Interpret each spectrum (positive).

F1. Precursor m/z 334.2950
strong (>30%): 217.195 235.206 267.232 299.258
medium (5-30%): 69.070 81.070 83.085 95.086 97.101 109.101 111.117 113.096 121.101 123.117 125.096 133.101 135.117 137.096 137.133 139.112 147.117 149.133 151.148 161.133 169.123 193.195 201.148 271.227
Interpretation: Tentatively methyl 10-hydroxy-9-methoxyhexadecanoate, CCCCCCC(O)C(CCCCCCCC(=O)OC)OC or a related isomer (C18H36O4, [M+NH4]+). Estimated probability 0.51. tR 22.6 min.
Ranked candidates for C18H36O4 [M+NH4]+: 0.27 methyl 10-hydroxy-9-methoxyhexadecanoate, CCCCCCC(O)C(CCCCCCCC(=O)OC)OC; 0.73 none of these
Peak formulas, by exact mass: 69.070 C5H9+; 81.070 C6H9+; 83.085 C6H11+; 95.086 C7H11+; 97.101 C7H13+; 109.101 C8H13+; 111.117 C8H15+; 113.096 C7H13O+; 121.101 C9H13+; 123.117 C9H15+; 125.096 C8H13O+; 133.101 C10H13+; 135.117 C10H15+; 137.096 C9H13O+; 137.133 C10H17+; 139.112 C9H15O+; 147.117 C11H15+; 149.133 C11H17+; 151.148 C11H19+; 161.133 C12H17+; 169.123 C10H17O2+; 217.195 C16H25+; 235.206 C16H27O+ (C2H13NO3 lost); 267.232 C17H31O2+ (CH9NO2 lost); 271.227 C16H31O3+ (C2H9NO lost); 299.258 C18H35O3+ (H2O + NH3 lost)

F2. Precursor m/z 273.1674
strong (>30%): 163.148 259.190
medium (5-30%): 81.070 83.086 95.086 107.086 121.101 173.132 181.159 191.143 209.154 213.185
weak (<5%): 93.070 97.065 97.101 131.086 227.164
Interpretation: By mass alone: 173.132 C13H17+, 163.148 C12H19+, 121.101 C9H13+, 107.086 C8H11+, 95.086 C7H11+, 83.086 C6H11+, 81.070 C6H9+. tR 22.6 min.

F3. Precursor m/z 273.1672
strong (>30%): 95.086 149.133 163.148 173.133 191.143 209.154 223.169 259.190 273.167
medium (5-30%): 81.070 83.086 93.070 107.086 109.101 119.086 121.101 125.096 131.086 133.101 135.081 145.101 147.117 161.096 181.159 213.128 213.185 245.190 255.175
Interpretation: By mass alone: 173.133 C13H17+, 163.148 C12H19+, 149.133 C11H17+, 147.117 C11H15+, 145.101 C11H13+, 133.101 C10H13+, 131.086 C10H11+, 121.101 C9H13+, 119.086 C9H11+, 109.101 C8H13+, 107.086 C8H11+, 95.086 C7H11+, 93.070 C7H9+, 83.086 C6H11+, 81.070 C6H9+. tR 22.2 min.

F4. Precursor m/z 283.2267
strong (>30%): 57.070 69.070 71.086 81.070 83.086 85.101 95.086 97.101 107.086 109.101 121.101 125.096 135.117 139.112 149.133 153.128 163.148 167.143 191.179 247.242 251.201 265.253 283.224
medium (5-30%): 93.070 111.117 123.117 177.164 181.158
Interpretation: Composition C17H31O3+; not identified further. Estimated probability 0.99. tR 22.4 min.
Peak formulas, by exact mass: 57.070 C4H9+; 69.070 C5H9+; 71.086 C5H11+; 81.070 C6H9+; 83.086 C6H11+; 85.101 C6H13+; 93.070 C7H9+; 95.086 C7H11+; 97.101 C7H13+; 107.086 C8H11+; 109.101 C8H13+; 111.117 C8H15+; 121.101 C9H13+; 123.117 C9H15+; 125.096 C8H13O+; 135.117 C10H15+; 139.112 C9H15O+; 149.133 C11H17+; 153.128 C10H17O+; 163.148 C12H19+; 167.143 C11H19O+; 177.164 C13H21+; 181.158 C12H21O+; 191.179 C14H23+ (C3H8O3 lost); 251.201 C16H27O2+ (CH4O lost); 283.224 C17H31O3+ (precursor)

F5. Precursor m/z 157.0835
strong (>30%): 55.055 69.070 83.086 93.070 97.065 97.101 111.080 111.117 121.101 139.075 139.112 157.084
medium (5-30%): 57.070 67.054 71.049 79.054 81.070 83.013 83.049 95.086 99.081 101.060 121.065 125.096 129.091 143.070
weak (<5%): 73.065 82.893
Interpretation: C6H14NaO3+; most likely C6H14O3 as [M+Na]+. No structure assigned. tR 22.4 min.

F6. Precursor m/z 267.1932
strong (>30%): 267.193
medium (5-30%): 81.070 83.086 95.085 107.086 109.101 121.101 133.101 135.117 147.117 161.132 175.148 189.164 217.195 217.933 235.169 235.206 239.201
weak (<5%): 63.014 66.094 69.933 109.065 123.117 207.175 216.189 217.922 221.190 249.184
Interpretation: C14H28NaO3+; most likely C14H28O3 as [M+Na]+. No structure assigned. This ion alone may not settle the call. Estimated probability 0.93. tR 22.4 min.
Peak formulas, by exact mass: 81.070 C6H9+; 83.086 C6H11+; 95.085 C7H11+; 107.086 C8H11+; 109.065 C7H9O+; 109.101 C8H13+; 121.101 C9H13+; 123.117 C9H15+; 133.101 C10H13+; 135.117 C10H15+; 147.117 C11H15+; 161.132 C12H17+; 175.148 C13H19+ (CH9NaO3 lost); 189.164 C14H21+ (H7NaO3 lost); 207.175 C14H23O+ (H5NaO2 lost); 267.193 C14H28NaO3+ (precursor)

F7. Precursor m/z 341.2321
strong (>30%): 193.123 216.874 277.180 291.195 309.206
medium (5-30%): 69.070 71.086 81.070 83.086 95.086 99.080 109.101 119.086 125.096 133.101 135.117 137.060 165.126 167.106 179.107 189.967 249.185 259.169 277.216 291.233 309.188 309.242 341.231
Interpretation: C19H33O5+; most likely C19H32O5 as [M+H]+. No structure assigned. Estimated probability 0.85. tR 22.3 min.
Peak formulas, by exact mass: 69.070 C5H9+; 71.086 C5H11+; 81.070 C6H9+; 83.086 C6H11+; 95.086 C7H11+; 99.080 C6H11O+; 109.101 C8H13+; 119.086 C9H11+; 125.096 C8H13O+; 133.101 C10H13+; 135.117 C10H15+; 137.060 C8H9O2+; 167.106 C10H15O2+; 179.107 C11H15O2+; 193.123 C12H17O2+; 249.185 C16H25O2+ (C3H8O3 lost); 259.169 C17H23O2+ (C2H10O3 lost); 277.180 C17H25O3+ (C2H8O2 lost); 277.216 C18H29O2+ (CH2O2 + H2O lost); 291.195 C18H27O3+ (CH6O2 lost); 309.206 C18H29O4+ (CH4O lost); 341.231 C19H33O5+ (precursor)

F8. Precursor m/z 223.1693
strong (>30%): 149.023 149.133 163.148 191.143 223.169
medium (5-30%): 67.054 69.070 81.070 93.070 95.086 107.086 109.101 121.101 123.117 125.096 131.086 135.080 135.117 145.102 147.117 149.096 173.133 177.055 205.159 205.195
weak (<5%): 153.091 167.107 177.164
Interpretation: Composition C14H23O2+; not identified further. Estimated probability 0.92. tR 22.3 min.
Peak formulas, by exact mass: 67.054 C5H7+; 69.070 C5H9+; 81.070 C6H9+; 93.070 C7H9+; 95.086 C7H11+; 107.086 C8H11+; 109.101 C8H13+; 121.101 C9H13+; 123.117 C9H15+; 125.096 C8H13O+ (C6H10O lost); 135.080 C9H11O+ (C5H12O lost); 135.117 C10H15+ (C4H8O2 lost); 145.102 C11H13+ (C3H10O2 lost); 147.117 C11H15+ (C3H8O2 lost); 149.096 C10H13O+ (C4H10O lost); 149.133 C11H17+ (C3H6O2 lost); 153.091 C9H13O2+ (C5H10 lost); 163.148 C12H19+ (C2H4O2 lost); 167.107 C10H15O2+ (C4H8 lost); 173.133 C13H17+ (CH6O2 lost); 177.164 C13H21+ (CH2O2 lost); 191.143 C13H19O+ (CH4O lost); 205.159 C14H21O+ (H2O lost); 223.169 C14H23O2+ (precursor)

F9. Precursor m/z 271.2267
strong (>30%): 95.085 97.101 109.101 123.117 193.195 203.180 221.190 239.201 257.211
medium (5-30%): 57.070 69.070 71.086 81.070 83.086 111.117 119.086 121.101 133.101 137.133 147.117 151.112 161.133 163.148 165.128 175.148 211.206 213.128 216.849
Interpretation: C16H31O3+; most likely C16H30O3 as [M+H]+. No structure assigned. Estimated probability 0.87. tR 22.5 min.
Peak formulas, by exact mass: 57.070 C4H9+; 69.070 C5H9+; 71.086 C5H11+; 81.070 C6H9+; 83.086 C6H11+; 95.085 C7H11+; 97.101 C7H13+; 109.101 C8H13+; 111.117 C8H15+; 119.086 C9H11+; 121.101 C9H13+; 123.117 C9H15+; 133.101 C10H13+; 137.133 C10H17+; 147.117 C11H15+; 175.148 C13H19+ (C3H12O3 lost); 193.195 C14H25+ (C2H6O3 lost); 203.180 C15H23+ (CH8O3 lost); 211.206 C14H27O+ (C2H4O2 lost); 221.190 C15H25O+ (CH6O2 lost); 239.201 C15H27O2+ (CH4O lost); 257.211 C15H29O3+ (CH2 lost)

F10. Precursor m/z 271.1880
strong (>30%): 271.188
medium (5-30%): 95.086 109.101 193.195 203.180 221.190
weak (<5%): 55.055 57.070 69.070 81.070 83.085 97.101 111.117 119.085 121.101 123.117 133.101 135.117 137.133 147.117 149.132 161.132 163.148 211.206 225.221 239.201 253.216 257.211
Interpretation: By mass alone: 69.070 C5H9+, 57.070 C4H9+, 55.055 C4H7+. tR 22.6 min.

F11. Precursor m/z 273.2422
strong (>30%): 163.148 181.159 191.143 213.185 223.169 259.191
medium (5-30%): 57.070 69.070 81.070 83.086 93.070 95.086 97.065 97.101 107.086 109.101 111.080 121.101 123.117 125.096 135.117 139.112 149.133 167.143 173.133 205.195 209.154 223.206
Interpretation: C16H33O3+; most likely C16H32O3 as [M+H]+. No structure assigned. tR 22.3 min.

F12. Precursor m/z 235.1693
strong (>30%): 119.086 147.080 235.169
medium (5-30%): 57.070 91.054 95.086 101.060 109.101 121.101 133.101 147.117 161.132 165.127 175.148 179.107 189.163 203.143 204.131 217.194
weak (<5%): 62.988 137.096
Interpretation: C15H23O2+; most likely C15H22O2 as [M+H]+. No structure assigned. Estimated probability 0.85. tR 22.4 min.
Peak formulas, by exact mass: 57.070 C4H9+; 91.054 C7H7+; 95.086 C7H11+; 101.060 C5H9O2+; 109.101 C8H13+; 119.086 C9H11+; 121.101 C9H13+; 133.101 C10H13+; 137.096 C9H13O+ (C6H10O lost); 147.080 C10H11O+ (C5H12O lost); 147.117 C11H15+ (C4H8O2 lost); 161.132 C12H17+ (C3H6O2 lost); 165.127 C11H17O+ (C4H6O lost); 175.148 C13H19+ (C2H4O2 lost); 179.107 C11H15O2+ (C4H8 lost); 189.163 C14H21+ (CH2O2 lost); 203.143 C14H19O+ (CH4O lost); 235.169 C15H23O2+ (precursor)

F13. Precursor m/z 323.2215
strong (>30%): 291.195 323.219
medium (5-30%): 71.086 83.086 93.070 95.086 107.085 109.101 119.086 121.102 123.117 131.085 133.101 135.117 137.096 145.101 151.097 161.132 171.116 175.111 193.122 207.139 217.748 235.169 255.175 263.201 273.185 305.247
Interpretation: Mass differences fit CH4O to 291.195, C2H4O2 to 263.201. Candidate ion formulas, none certain: C19H31O4+ (score 0.74, explains 87%). If C19H31O4+: fragments: 291.195 C18H27O3+, 273.185 C18H25O2+, 263.201 C17H27O2+, 255.175 C18H23O+, 235.169 C15H23O2+, 207.139 C13H19O2+, 193.122 C12H17O2+, 175.111 C12H15O+, 171.116 C13H15+, 161.132 C12H17+, 151.097 C6H15O4+, 145.101 C11H13+, 137.096 C9H13O+, 135.117 C10H15+, 133.101 C10H13+, 131.085 C10H11+, 123.117 C9H15+, 121.102 C9H13+, 119.086 C9H11+, 109.101 C8H13+, 107.085 C8H11+, 95.086 C7H11+, 93.070 C7H9+, 83.086 C6H11+, 71.086 C5H11+. tR 22.3 min.

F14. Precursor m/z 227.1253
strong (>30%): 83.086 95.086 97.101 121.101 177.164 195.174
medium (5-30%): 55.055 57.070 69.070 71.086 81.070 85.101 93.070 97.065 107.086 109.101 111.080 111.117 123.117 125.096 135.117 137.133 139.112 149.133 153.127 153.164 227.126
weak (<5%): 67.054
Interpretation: C10H20NaO4+; most likely C10H20O4 as [M+Na]+. No structure assigned. Estimated probability 0.86. tR 22.4 min.
Peak formulas, by exact mass: 55.055 C4H7+; 57.070 C4H9+; 67.054 C5H7+; 69.070 C5H9+; 71.086 C5H11+; 81.070 C6H9+; 83.086 C6H11+; 85.101 C6H13+; 93.070 C7H9+; 95.086 C7H11+; 97.065 C6H9O+; 97.101 C7H13+; 107.086 C8H11+; 109.101 C8H13+; 111.080 C7H11O+; 111.117 C8H15+; 121.101 C9H13+; 123.117 C9H15+; 125.096 C8H13O+; 135.117 C10H15+ (H5NaO4 lost); 139.112 C9H15O+ (CH5NaO3 lost); 153.127 C10H17O+ (H3NaO3 lost); 227.126 C10H20NaO4+ (precursor)

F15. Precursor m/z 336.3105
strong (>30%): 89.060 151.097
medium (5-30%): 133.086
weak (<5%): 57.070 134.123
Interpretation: Tentatively Triethylene Glycol Monododecyl Ether, CCCCCCCCCCCCOCCOCCOCCO or a related isomer (C18H38O4, [M+NH4]+). Likely class: Organooxygen compounds. Estimated probability 0.57. tR 22.3 min.
Ranked candidates for C18H38O4 [M+NH4]+: 0.57 Triethylene Glycol Monododecyl Ether, CCCCCCCCCCCCOCCOCCOCCO; 0.43 none of these
Peak formulas, by exact mass: 57.070 C4H9+; 151.097 C6H15O4+

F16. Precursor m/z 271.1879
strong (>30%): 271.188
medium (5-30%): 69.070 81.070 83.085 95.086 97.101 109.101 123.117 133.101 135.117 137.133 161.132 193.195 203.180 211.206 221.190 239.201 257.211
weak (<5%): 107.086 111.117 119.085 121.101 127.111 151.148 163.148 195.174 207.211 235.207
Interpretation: By mass alone: 69.070 C5H9+. tR 22.2 min.

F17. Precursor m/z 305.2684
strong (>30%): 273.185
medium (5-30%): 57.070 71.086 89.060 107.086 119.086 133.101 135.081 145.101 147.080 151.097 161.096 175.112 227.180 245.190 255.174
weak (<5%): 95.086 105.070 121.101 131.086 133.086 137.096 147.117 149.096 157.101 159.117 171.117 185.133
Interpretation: Composition C17H37O4+; not identified further. Some main peaks are unassigned, so the spectrum may be mixed. tR 22.3 min.

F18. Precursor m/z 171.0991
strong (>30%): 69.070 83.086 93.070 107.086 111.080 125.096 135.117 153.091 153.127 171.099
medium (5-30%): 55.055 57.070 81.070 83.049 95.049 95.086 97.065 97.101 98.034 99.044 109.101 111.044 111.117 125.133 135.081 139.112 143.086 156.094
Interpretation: By mass alone: 111.044 C6H7O2+, 99.044 C5H7O2+, 97.065 C6H9O+, 95.049 C6H7O+, 57.070 C4H9+. tR 22.3 min.

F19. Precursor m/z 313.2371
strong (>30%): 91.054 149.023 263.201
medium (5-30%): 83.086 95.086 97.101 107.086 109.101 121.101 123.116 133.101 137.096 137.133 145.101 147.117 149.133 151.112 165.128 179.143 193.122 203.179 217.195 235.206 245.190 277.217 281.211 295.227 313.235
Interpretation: A weak lead: FA 17:2;O2 methyl ester, C18H32O4, [M+H]+. Estimated probability 0.52. tR 22.3 min.
Peak formulas, by exact mass: 83.086 C6H11+; 91.054 C7H7+; 95.086 C7H11+; 97.101 C7H13+; 107.086 C8H11+; 109.101 C8H13+; 121.101 C9H13+; 123.116 C9H15+; 133.101 C10H13+; 137.096 C9H13O+; 137.133 C10H17+; 145.101 C11H13+; 147.117 C11H15+; 149.133 C11H17+; 151.112 C10H15O+; 165.128 C11H17O+; 179.143 C12H19O+; 203.179 C15H23+; 217.195 C16H25+ (C2H8O4 lost); 235.206 C16H27O+ (C2H6O3 lost); 245.190 C17H25O+ (CH8O3 lost); 263.201 C17H27O2+ (CH6O2 lost); 277.217 C18H29O2+ (2 H2O lost); 281.211 C17H29O3+ (CH4O lost); 295.227 C18H31O3+ (H2O lost); 313.235 C18H33O4+ (precursor)

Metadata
Source given for the study: environmental samples
Method: laboratory 24
Material: algae extract 15% in marine DOM
Extract: PPL solid-phase extraction
Data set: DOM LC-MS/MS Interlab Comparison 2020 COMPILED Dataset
